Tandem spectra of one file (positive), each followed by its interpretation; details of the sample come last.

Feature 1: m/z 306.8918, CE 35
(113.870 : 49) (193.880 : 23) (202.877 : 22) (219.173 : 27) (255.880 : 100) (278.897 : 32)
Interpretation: Likely inorganic or metal-containing ion. A better scan would help confirm this. Eluted at 8.3 min.

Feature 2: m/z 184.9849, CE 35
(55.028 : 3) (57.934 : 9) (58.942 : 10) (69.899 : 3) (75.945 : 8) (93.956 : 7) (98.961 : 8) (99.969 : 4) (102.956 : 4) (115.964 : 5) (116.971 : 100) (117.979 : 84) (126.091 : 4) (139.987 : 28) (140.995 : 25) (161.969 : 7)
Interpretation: Likely inorganic or metal-containing ion. Eluted at 8.3 min.

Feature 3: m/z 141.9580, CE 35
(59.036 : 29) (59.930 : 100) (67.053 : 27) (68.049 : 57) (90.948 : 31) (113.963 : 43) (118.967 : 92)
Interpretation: Likely inorganic or metal-containing ion. The spectrum may be mixed. Eluted at 8.3 min.

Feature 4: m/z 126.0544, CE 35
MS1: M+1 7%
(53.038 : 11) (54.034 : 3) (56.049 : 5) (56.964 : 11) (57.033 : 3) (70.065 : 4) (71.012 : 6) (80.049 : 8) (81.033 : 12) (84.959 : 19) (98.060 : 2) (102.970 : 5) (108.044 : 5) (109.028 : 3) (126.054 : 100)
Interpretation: C6H8NO2+; most likely C6H7NO2 as [M+H]+. No structure assigned. Eluted at 8.3 min.
Ranked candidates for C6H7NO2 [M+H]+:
- 7-methyl-4H-1,4-oxazepin-5-one, CC1=CC(=O)NC=CO1 (0.09)
- 2-methyl-4H-1,4-oxazepin-5-one, CC1=CNC(=O)C=CO1 (0.06)
- Cc1occc(=O)c1N (in silico) (0.04)
- 2-methyl-1,4-oxazepin-6-ol, CC1=CN=CC(O)=CO1 (0.03)
- Cc1c(N)occc1=O (in silico) (0.03)
- none of these (0.75)
Annotated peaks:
- 53.038 = C4H5+ (C2H3NO2 lost)
- 54.034 = C3H4N+ (C3H4O2 lost)
- 56.049 = C3H6N+ (C3H2O2 lost)
- 57.033 = C3H5O+ (C3H3NO lost)
- 70.065 = C4H8N+ (C2O2 lost)
- 71.012 = C3H3O2+ (C3H5N lost)
- 80.049 = C5H6N+ (CH2O2 lost)
- 81.033 = C5H5O+ (CH3NO lost)
- 98.060 = C5H8NO+ (CO lost)
- 108.044 = C6H6NO+ (H2O lost)
- 109.028 = C6H5O2+ (NH3 lost)
- 126.054 = C6H8NO2+ (precursor)

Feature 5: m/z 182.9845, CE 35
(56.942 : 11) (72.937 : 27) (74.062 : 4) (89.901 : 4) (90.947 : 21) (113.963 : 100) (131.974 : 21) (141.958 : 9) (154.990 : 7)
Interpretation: Likely inorganic or metal-containing ion. Eluted at 8.3 min.

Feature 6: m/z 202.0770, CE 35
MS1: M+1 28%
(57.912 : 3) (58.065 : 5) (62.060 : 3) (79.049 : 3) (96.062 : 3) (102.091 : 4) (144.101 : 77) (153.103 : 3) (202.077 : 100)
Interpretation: No formula scored well. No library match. Eluted at 8.3 min.

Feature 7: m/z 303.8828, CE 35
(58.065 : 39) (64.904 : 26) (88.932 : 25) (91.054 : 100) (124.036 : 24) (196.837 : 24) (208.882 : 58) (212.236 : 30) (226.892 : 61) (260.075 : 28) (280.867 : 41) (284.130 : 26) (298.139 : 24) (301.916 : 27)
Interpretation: Likely inorganic or metal-containing ion. A better scan would help confirm this. Eluted at 8.3 min.

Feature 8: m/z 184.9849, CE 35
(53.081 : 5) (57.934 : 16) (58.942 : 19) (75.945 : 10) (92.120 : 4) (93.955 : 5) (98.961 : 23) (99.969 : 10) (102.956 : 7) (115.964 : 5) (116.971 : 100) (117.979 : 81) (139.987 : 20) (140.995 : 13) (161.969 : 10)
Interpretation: Likely inorganic or metal-containing ion. Eluted at 8.3 min.

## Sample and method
Organism: Homo sapiens
Instrument: Obitrap ID-X Tribrid
Method: HILIC, positive ESI, metabolomics
Material: tibial bone
Time: 219 days post-mortem
Clinical group: deceased body donor
Decomposition stage: Skeletonised
Project: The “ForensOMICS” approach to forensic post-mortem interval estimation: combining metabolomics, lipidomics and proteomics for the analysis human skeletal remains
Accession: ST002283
